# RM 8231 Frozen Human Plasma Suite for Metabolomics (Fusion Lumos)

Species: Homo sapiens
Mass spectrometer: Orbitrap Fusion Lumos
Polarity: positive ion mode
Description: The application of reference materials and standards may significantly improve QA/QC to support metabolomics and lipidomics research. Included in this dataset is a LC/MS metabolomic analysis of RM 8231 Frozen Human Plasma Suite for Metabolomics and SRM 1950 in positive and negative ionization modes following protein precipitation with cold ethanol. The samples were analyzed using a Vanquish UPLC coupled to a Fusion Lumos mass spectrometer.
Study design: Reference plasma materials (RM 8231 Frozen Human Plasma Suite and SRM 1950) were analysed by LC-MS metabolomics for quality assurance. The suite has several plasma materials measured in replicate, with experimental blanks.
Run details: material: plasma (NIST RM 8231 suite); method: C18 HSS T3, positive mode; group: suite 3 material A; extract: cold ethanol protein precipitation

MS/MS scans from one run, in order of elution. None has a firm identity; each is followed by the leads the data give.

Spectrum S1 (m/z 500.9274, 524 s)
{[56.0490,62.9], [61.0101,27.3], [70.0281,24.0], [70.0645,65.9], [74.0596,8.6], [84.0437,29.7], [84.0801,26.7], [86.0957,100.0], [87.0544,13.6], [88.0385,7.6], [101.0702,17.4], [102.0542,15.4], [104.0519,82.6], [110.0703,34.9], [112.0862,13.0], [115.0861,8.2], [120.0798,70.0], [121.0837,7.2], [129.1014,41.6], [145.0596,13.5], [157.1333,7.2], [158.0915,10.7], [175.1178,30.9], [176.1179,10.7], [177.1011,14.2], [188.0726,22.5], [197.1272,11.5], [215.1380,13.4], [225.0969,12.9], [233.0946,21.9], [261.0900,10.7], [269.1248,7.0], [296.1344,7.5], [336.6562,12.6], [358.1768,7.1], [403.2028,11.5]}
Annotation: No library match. No formula scored well. By mass alone: 158.0915 C6H12N3O2+, 145.0596 C5H9N2O3+, 129.1014 C6H13N2O+, 120.0798 C8H10N+, 115.0861 C5H11N2O+, 112.0862 C5H10N3+, 110.0703 C5H8N3+, 102.0542 C4H8NO2+, 101.0702 C4H9N2O+, 88.0385 C3H6NO2+, 87.0544 C3H7N2O+, 86.0957 C5H12N+, 84.0801 C5H10N+, 84.0437 C4H6NO+, 74.0596 C3H8NO+, 70.0645 C4H8N+, 70.0281 C3H4NO+, 56.0490 C3H6N+. Commonly read as 120.0798 (phenylalanine immonium), 110.0703 (histidine immonium), 86.0957 (leucine or isoleucine immonium), though other structures fit.

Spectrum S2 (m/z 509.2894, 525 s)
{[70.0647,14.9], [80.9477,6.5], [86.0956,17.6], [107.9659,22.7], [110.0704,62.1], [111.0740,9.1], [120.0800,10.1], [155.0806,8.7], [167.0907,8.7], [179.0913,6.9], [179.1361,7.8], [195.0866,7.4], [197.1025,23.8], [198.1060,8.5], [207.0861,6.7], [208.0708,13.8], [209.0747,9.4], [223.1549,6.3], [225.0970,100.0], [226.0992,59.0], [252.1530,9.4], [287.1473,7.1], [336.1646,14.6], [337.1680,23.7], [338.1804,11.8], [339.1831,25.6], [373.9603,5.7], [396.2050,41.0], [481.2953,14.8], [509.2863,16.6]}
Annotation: C23H38N7O6+; most likely C23H37N7O6 as [M+H]+. No structure assigned. What was isolated is the M+1 isotope of that ion. (p = 0.89)

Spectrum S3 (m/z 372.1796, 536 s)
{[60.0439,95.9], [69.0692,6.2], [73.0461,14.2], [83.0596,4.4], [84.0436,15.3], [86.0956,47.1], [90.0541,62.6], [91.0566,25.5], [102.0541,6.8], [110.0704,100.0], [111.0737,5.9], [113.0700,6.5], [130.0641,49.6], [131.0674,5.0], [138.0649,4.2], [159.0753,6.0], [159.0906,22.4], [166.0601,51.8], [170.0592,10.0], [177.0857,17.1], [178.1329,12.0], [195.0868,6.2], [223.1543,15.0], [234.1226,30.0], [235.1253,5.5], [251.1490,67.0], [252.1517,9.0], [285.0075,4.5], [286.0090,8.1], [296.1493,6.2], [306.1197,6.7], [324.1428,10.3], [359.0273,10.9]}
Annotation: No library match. No formula scored well. By mass alone: 159.0906 C10H11N2+, 159.0753 C6H11N2O3+, 130.0641 C9H8N+, 113.0700 C5H9N2O+, 110.0704 C5H8N3+, 102.0541 C4H8NO2+, 90.0541 C3H8NO2+, 86.0956 C5H12N+, 84.0436 C4H6NO+, 69.0692 C5H9+, 60.0439 C2H6NO+. Commonly read as 159.0906 (tryptophan immonium), 130.0641 (indole methylene), 110.0704 (histidine immonium), though other structures fit.

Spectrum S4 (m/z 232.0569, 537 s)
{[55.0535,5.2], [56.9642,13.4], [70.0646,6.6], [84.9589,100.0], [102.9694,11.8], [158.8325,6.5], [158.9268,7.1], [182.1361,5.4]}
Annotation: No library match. No formula scored well. By mass alone: 70.0646 C4H8N+, 55.0535 C4H7+.

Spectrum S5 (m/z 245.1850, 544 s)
{[55.0538,5.6] = C4H7+ (C8H18N2O3 lost), [56.9644,7.6], [69.0693,4.2] = C5H9+ (C7H16N2O3 lost), [80.9473,5.0], [81.0692,6.9] = C6H9+ (C6H16N2O3 lost), [84.9589,11.4], [86.0957,100.0] = C5H12N+ (C7H13NO3 lost), [91.0534,4.9] = C7H7+ (C5H18N2O3 lost), [105.0693,5.4] = C8H9+ (C4H16N2O3 lost), [107.0843,4.5] = C8H11+ (C4H14N2O3 lost), [133.1003,5.5] = C10H13+ (C2H12N2O3 lost), [135.1158,4.6] = C10H15+ (C2H10N2O3 lost), [147.1153,4.5] = C11H15+ (CH10N2O3 lost), [161.1315,4.3], [169.9322,6.9], [175.1467,4.5], [185.0292,4.3], [230.9981,5.4]}
Annotation: C12H25N2O3+; most likely C12H24N2O3 as [M+H]+. No structure assigned. Class: Carboxylic acids and derivatives. (p = 0.80)

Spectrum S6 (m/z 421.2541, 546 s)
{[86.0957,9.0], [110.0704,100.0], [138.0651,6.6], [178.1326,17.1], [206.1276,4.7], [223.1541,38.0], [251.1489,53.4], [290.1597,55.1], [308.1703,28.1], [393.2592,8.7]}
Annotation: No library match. Candidate ion formulas, none certain: C20H33N6O4+ 0.16. By mass alone: 138.0651 C6H8N3O+, 110.0704 C5H8N3+, 86.0957 C5H12N+. Commonly read as 110.0704 (histidine immonium), though other structures fit.

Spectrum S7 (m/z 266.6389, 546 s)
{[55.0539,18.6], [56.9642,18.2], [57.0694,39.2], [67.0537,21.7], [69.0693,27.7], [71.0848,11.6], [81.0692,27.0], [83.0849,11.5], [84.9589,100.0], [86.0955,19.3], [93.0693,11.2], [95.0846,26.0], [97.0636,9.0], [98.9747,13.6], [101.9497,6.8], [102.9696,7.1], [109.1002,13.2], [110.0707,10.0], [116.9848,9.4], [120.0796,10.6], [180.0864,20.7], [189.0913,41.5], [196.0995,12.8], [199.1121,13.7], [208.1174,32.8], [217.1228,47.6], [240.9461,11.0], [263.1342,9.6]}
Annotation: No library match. No formula scored well. By mass alone: 57.0694 C4H9+, 55.0539 C4H7+.

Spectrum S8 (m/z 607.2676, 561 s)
{[107.9660,4.7], [185.0525,2.1], [264.0957,3.1] = C12H14N3O4+, [264.1302,2.8] = C11H19N3NaO3+, [282.1042,10.5] = C10H17N3NaO5+, [339.1253,3.3], [346.9755,1.9], [374.8391,1.9], [383.1475,2.8] = C9H24N6NaO9+, [407.1883,4.1], [409.1691,1.9], [420.1862,3.2], [435.6900,2.4], [439.2007,3.1], [453.1930,2.6], [464.2064,4.2], [466.1902,8.0], [492.2045,4.9], [495.2599,2.1], [510.2145,24.5], [533.2192,2.9], [563.2418,8.5], [589.2552,6.3] = C25H38N6NaO9+ (H2O lost), [607.2667,100.0] = C25H40N6NaO10+ (precursor)}
Annotation: C25H40N6NaO10+; most likely C25H40N6O10 as [M+Na]+. No structure assigned. This ion alone may not settle the call. (p = 0.72)

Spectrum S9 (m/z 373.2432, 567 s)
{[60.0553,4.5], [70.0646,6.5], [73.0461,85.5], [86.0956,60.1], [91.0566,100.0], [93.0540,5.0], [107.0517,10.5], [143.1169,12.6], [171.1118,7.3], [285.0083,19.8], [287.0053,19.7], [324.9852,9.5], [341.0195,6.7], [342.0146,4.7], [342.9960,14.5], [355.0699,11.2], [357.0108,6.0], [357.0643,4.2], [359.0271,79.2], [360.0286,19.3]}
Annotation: Reads as siloxane background ion. (p = 0.95)

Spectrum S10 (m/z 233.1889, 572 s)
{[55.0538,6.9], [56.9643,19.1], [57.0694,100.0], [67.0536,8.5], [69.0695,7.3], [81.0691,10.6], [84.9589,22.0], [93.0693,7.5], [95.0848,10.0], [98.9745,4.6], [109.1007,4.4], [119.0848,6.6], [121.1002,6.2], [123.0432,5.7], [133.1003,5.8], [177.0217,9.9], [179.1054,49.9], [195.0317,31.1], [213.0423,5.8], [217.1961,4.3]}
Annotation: Composition C16H25O+; not identified further. Some main peaks are unassigned, so the spectrum may be mixed.

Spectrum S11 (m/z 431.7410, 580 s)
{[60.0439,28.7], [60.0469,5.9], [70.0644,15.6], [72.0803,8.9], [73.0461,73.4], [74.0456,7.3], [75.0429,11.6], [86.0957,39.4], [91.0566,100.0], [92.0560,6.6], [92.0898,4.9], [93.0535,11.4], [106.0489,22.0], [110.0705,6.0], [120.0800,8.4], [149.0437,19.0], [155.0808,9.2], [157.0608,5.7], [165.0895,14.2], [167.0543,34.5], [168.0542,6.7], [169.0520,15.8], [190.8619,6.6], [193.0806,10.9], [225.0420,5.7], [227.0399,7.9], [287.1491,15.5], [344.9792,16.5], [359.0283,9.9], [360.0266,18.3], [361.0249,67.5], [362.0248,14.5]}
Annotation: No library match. No formula scored well. By mass alone: 168.0542 C10H6N3+, 155.0808 C7H11N2O2+, 149.0437 C5H9O5+, 120.0800 C8H10N+, 110.0705 C5H8N3+, 106.0489 C3H8NO3+, 93.0535 C3H9O3+, 86.0957 C5H12N+, 75.0429 C3H7O2+, 72.0803 C4H10N+, 70.0644 C4H8N+, 60.0439 C2H6NO+. Commonly read as 86.0957 (leucine or isoleucine immonium), 70.0644 (proline immonium), though other structures fit.

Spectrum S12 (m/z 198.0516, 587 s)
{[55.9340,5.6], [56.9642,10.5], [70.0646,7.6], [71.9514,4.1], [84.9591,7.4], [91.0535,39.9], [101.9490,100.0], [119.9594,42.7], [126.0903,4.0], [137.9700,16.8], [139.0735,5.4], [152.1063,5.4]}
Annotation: Reads as metal adduct ion. (p = 0.62)

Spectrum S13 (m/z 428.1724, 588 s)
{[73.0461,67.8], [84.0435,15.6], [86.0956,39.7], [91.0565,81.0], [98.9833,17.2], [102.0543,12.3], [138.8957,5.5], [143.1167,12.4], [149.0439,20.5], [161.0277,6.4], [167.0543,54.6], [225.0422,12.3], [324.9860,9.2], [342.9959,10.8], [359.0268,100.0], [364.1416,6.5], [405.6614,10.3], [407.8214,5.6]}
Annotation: Reads as siloxane background ion. (p = 0.95)

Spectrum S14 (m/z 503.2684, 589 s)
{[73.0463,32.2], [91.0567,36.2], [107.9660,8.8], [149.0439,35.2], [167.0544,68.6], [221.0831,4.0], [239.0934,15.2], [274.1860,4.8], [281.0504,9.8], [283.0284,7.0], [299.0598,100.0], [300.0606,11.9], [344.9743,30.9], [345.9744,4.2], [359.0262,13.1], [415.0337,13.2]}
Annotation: Reads as siloxane background ion. (p = 0.95)

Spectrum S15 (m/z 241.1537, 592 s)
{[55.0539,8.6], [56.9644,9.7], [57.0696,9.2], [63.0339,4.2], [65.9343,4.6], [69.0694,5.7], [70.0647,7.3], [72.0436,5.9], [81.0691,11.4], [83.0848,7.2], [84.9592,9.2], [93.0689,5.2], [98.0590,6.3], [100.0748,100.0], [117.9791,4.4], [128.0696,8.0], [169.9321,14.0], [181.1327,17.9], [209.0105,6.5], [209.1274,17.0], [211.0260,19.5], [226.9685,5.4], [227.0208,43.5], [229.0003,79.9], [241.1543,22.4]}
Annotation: Composition C12H21N2O3+; not identified further.

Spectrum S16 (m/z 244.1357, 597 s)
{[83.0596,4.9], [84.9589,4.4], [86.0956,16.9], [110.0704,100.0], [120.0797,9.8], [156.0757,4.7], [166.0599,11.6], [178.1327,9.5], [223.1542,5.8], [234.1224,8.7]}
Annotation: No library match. No formula scored well. By mass alone: 86.0956 C5H12N+. Commonly read as 86.0956 (leucine or isoleucine immonium), though other structures fit.
